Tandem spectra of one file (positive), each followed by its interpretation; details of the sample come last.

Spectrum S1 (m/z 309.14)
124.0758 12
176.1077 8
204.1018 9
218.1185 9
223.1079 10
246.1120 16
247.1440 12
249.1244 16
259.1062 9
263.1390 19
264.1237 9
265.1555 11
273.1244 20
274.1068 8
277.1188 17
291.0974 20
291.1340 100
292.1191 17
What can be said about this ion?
Likely metal adduct ion. tR 2.6 min.

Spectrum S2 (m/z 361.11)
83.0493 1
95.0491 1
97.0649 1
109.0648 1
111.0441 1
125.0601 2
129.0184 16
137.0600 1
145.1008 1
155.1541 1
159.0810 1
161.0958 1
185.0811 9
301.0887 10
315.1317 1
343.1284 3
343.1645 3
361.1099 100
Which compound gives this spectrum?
Low-mass fragments fit 161.0958 C11H13O+, 155.1541 C9H19N2+, 137.0600 C8H9O2+, 129.0184 C5H5O4+, 125.0601 C7H9O2+, 111.0441 C6H7O2+, 109.0648 C7H9O+, 97.0649 C6H9O+, 95.0491 C6H7O+, 83.0493 C5H7O+. Formula: undetermined. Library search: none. tR 2.7 min.

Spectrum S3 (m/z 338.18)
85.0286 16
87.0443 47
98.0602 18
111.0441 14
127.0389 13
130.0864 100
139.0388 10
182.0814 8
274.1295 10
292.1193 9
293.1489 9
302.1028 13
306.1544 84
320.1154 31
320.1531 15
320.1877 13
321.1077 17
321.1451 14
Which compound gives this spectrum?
Low-mass fragments fit 139.0388 C7H7O3+, 130.0864 C6H12NO2+, 127.0389 C6H7O3+, 111.0441 C6H7O2+, 98.0602 C5H8NO+, 87.0443 C4H7O2+, 85.0286 C4H5O2+. Formula: undetermined. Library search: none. tR 2.7 min.

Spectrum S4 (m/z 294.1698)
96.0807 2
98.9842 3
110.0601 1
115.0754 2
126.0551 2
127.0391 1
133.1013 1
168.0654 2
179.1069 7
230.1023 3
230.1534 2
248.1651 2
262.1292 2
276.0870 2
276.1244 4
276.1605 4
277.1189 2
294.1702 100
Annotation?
Low-mass fragments fit 168.0654 C8H10NO3+, 133.1013 C10H13+, 127.0391 C6H7O3+, 126.0551 C6H8NO2+, 115.0754 C6H11O2+, 110.0601 C6H8NO+, 96.0807 C6H10N+. Formula: undetermined. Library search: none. tR 2.7 min.

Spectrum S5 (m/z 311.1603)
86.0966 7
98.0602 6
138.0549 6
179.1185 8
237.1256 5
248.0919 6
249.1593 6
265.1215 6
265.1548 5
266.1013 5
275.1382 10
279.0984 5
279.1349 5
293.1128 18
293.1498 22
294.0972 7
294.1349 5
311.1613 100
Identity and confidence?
Low-mass fragments fit 138.0549 C7H8NO2+, 98.0602 C5H8NO+, 86.0966 C5H12N+. Often a marker: 86.0966 (leucine or isoleucine immonium); isomers are possible. Formula: undetermined. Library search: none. tR 2.7 min.

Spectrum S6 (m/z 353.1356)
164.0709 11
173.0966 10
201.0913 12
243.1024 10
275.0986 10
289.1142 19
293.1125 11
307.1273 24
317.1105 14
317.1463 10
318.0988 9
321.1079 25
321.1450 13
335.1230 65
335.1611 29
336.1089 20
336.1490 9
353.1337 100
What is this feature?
Formula: undetermined. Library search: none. tR 2.7 min.

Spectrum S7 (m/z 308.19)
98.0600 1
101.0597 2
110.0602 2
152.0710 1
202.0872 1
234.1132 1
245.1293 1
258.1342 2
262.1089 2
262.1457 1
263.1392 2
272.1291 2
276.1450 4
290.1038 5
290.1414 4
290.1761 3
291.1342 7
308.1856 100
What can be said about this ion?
Low-mass fragments fit 101.0597 C5H9O2+, 98.0600 C5H8NO+. Formula: undetermined. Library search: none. tR 2.7 min.

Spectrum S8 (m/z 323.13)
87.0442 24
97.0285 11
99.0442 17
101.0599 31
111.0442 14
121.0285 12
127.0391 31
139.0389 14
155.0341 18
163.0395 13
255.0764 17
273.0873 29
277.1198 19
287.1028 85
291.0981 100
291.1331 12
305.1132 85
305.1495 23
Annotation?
Low-mass fragments fit 155.0341 C7H7O4+, 139.0389 C7H7O3+, 127.0391 C6H7O3+, 111.0442 C6H7O2+, 101.0599 C5H9O2+, 99.0442 C5H7O2+, 97.0285 C5H5O2+, 87.0442 C4H7O2+. Formula: undetermined. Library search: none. tR 2.8 min.

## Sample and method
Source given for the study: environmental samples
Acquired on: Q Exactive
Study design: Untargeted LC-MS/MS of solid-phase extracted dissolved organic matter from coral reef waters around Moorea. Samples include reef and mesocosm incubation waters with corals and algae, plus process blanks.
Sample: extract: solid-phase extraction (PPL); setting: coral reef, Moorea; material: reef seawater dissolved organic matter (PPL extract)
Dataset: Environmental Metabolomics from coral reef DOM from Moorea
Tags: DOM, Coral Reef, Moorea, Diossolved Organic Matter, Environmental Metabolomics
